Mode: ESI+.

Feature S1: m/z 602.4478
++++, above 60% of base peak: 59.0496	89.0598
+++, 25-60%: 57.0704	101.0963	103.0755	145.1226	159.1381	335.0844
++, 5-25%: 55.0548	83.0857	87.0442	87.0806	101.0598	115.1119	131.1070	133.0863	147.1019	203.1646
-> [M+NH4]+ of C29H60O11; a weak lead is CCCCCOCCOCCOCCOCCOCCOCCOCCOCCOCCOCCOCCCC or something close to it. Likely class: Organooxygen compounds. RT 271 s.
Peaks:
- 55.0548 = C4H7+
- 57.0704 = C4H9+
- 59.0496 = C3H7O+
- 83.0857 = C6H11+
- 87.0442 = C4H7O2+
- 87.0806 = C5H11O+
- 89.0598 = C4H9O2+
- 101.0598 = C5H9O2+
- 101.0963 = C6H13O+
- 103.0755 = C5H11O2+
- 115.1119 = C7H15O+
- 131.1070 = C7H15O2+
- 133.0863 = C6H13O3+
- 145.1226 = C8H17O2+
- 147.1019 = C7H15O3+
- 159.1381 = C9H19O2+
- 203.1646 = C11H23O3+

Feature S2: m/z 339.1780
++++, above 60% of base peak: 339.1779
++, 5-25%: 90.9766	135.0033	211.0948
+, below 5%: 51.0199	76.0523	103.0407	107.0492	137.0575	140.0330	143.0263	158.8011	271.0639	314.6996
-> Ion formula probably C16H28NaO6+. RT 273 s.

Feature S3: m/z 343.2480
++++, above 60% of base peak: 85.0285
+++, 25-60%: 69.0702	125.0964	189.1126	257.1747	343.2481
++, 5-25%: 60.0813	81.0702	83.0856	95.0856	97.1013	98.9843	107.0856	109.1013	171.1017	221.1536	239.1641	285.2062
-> Ion formula probably C19H35O5+. This scan alone may not settle the call. RT 276 s.
Peaks:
- 69.0702 = C5H9+
- 81.0702 = C6H9+
- 83.0856 = C6H11+
- 85.0285 = C4H5O2+
- 95.0856 = C7H11+
- 97.1013 = C7H13+
- 107.0856 = C8H11+
- 109.1013 = C8H13+
- 125.0964 = C8H13O+
- 171.1017 = C9H15O3+
- 189.1126 = C9H17O4+
- 239.1641 = C14H23O3+
- 257.1747 = C14H25O4+
- 285.2062 = C16H29O4+
- 343.2481 = precursor

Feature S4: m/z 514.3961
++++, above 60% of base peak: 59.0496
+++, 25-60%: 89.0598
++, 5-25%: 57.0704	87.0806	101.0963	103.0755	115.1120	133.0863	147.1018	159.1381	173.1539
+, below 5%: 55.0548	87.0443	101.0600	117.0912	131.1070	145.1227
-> Ion formula probably C25H56NO9+. RT 277 s.
Peaks:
- 55.0548 = C4H7+
- 57.0704 = C4H9+
- 59.0496 = C3H7O+
- 87.0443 = C4H7O2+
- 87.0806 = C5H11O+
- 89.0598 = C4H9O2+
- 101.0600 = C5H9O2+
- 101.0963 = C6H13O+
- 103.0755 = C5H11O2+
- 115.1120 = C7H15O+
- 133.0863 = C6H13O3+
- 145.1227 = C8H17O2+
- 147.1018 = C7H15O3+
- 159.1381 = C9H19O2+
- 173.1539 = C10H21O2+

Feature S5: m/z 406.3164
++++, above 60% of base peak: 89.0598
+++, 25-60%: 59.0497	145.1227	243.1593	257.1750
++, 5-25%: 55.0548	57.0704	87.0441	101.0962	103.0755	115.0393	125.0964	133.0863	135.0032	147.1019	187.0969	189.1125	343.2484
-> Ion formula probably C21H44NO6+. RT 276 s.
Peaks:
- 55.0548 = C4H7+
- 57.0704 = C4H9+
- 59.0497 = C3H7O+
- 87.0441 = C4H7O2+
- 101.0962 = C6H13O+
- 103.0755 = C5H11O2+
- 115.0393 = C5H7O3+
- 125.0964 = C8H13O+
- 145.1227 = C8H17O2+
- 147.1019 = C7H15O3+
- 187.0969 = C9H15O4+
- 189.1125 = C9H17O4+
- 343.2484 = C19H35O5+

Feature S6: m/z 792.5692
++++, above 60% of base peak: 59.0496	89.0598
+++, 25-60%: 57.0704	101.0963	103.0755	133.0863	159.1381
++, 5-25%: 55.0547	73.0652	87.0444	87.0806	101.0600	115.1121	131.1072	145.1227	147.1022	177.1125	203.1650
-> Ion formula probably C38H82NO15+. RT 280 s.
Peaks:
- 55.0547 = C4H7+
- 57.0704 = C4H9+
- 59.0496 = C3H7O+
- 73.0652 = C4H9O+
- 87.0444 = C4H7O2+
- 87.0806 = C5H11O+
- 89.0598 = C4H9O2+
- 101.0600 = C5H9O2+
- 101.0963 = C6H13O+
- 103.0755 = C5H11O2+
- 115.1121 = C7H15O+
- 131.1072 = C7H15O2+
- 133.0863 = C6H13O3+
- 145.1227 = C8H17O2+
- 147.1022 = C7H15O3+
- 159.1381 = C9H19O2+
- 177.1125 = C8H17O4+
- 203.1650 = C11H23O3+

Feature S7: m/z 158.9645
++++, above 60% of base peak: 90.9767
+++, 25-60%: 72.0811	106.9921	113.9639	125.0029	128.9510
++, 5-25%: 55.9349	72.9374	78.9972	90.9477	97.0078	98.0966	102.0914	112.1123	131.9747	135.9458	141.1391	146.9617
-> No confident formula. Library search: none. RT 279 s.

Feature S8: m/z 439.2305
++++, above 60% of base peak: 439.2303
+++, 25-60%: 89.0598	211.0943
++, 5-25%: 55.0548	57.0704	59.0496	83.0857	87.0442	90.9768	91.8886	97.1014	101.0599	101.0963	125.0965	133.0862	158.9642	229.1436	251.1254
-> C21H36NaO8+; most likely C21H36O8 as [M+Na]+. No structure assigned. This scan alone may not settle the call. RT 276 s.
Chance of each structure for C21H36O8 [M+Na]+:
- 9-[2-(8-carboxyoctanoyloxy)propoxy]-9-oxononanoic acid, CC(COC(=O)CCCCCCCC(=O)O)OC(=O)CCCCCCCC(=O)O 0.45
- none of these 0.55
Peaks:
- 55.0548 = C4H7+
- 57.0704 = C4H9+
- 59.0496 = C3H7O+
- 83.0857 = C6H11+
- 87.0442 = C4H7O2+
- 89.0598 = C4H9O2+
- 97.1014 = C7H13+
- 101.0599 = C5H9O2+
- 101.0963 = C6H13O+
- 125.0965 = C8H13O+
- 133.0862 = C6H13O3+
- 211.0943 = C9H16NaO4+
- 229.1436 = C12H21O4+
- 251.1254 = C12H20NaO4+
- 439.2303 = precursor

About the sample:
Organism or sample type: Homo sapiens
Acquired on: Q Exactive
Study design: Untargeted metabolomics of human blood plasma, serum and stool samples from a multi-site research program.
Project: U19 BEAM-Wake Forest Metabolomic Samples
